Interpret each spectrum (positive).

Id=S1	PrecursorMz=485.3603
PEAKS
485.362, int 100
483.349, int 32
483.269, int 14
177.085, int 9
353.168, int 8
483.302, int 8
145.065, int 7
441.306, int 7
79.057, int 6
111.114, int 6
Tentative composition C29H50NaO4+. Another ion of the same compound would help confirm this. Retention 696 s.

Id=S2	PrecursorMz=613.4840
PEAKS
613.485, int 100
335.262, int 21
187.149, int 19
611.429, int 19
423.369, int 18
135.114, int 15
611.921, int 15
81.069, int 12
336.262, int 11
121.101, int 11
Tentative composition C39H65O5+. Retention 712 s.

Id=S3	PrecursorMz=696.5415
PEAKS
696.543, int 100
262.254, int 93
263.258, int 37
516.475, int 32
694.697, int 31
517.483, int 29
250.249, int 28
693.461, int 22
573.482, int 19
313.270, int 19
Ion C40H74NO8+, likely [M+H]+ of C40H73NO8; structure open. Retention 695 s.

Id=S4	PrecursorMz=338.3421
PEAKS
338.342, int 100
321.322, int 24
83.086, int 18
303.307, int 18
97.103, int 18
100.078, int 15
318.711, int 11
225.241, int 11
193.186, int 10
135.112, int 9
Tentative composition C22H44NO+. Retention 709 s.

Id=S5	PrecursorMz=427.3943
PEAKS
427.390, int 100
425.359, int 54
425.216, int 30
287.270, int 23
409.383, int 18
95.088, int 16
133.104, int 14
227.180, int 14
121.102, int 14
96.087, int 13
Neutral losses: H2O to 409.383. No formula scored well. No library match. Retention 697 s.

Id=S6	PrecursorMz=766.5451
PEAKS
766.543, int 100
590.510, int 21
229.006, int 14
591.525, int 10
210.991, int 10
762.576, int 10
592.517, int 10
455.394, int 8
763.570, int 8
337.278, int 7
Tentative composition C41H77NNaO10+. Another ion of the same compound would help confirm this. Retention 701 s.

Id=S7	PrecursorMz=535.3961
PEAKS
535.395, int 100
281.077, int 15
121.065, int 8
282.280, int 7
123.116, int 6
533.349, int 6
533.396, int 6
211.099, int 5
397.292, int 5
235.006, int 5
Low-mass fragments fit 123.116 C9H15+, 121.065 C8H9O+. No formula scored well. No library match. Retention 698 s.

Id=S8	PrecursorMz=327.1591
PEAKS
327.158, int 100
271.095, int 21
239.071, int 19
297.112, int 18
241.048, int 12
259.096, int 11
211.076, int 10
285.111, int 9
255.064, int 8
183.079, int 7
Ion C20H23O4+, likely [M+H]+ of C20H22O4; structure open. Retention 700 s.

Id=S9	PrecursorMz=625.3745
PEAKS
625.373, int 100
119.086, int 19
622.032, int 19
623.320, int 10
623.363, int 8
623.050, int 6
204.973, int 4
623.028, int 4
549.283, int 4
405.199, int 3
Low-mass fragments fit 119.086 C9H11+. No formula scored well. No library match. Retention 705 s.

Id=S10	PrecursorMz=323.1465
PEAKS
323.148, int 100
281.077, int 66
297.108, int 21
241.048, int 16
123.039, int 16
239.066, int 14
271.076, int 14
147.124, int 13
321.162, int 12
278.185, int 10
Low-mass fragments fit 147.124 C5H15N4O+. No formula scored well. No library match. Retention 705 s.

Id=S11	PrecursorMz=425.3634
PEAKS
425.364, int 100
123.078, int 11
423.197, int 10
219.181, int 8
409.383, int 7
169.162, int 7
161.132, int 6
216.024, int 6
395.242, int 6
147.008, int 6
Tentative composition C26H49O4+. This scan alone may not settle the call. Retention 695 s.

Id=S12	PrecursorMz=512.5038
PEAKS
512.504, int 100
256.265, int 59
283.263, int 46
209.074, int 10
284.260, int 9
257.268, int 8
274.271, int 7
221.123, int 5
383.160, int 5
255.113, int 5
Composition C32H66NO3+; not identified further. Retention 711 s.

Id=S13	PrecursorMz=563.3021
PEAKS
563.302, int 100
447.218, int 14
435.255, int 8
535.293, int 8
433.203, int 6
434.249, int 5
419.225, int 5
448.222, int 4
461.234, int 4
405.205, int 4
Tentative composition C35H39N4O3+. Likely class: Tetrapyrroles and derivatives. Retention 693 s.
Peak assignments: 563.302: precursor | 461.234: C30H29N4O+ | 447.218: C29H27N4O+ | 435.255: C29H31N4+ | 434.249: C31H32NO+ | 433.203: C28H25N4O+ | 419.225: C30H29NO+• | 405.205: C24H27N3O3+•

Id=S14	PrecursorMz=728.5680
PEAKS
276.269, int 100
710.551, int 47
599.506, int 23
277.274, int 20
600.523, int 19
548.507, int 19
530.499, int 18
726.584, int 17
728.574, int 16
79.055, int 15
Likely the lipid HexCer 35:2;O3 (C41H77NO9, [M+H]+). Retention 710 s.

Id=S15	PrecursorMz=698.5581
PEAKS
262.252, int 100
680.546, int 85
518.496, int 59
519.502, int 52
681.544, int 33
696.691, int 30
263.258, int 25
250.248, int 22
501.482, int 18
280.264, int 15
Composition C40H76NO8+; not identified further. Retention 712 s.

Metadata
Species: Citrus sinensis
Mass spectrometer: maXis 4G
Study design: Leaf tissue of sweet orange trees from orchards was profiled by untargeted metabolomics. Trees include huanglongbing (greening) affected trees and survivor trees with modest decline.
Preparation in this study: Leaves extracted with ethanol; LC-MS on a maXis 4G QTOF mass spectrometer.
Material: leaf
Extract: ethanol
Method: maXis 4G LC-MS
Project: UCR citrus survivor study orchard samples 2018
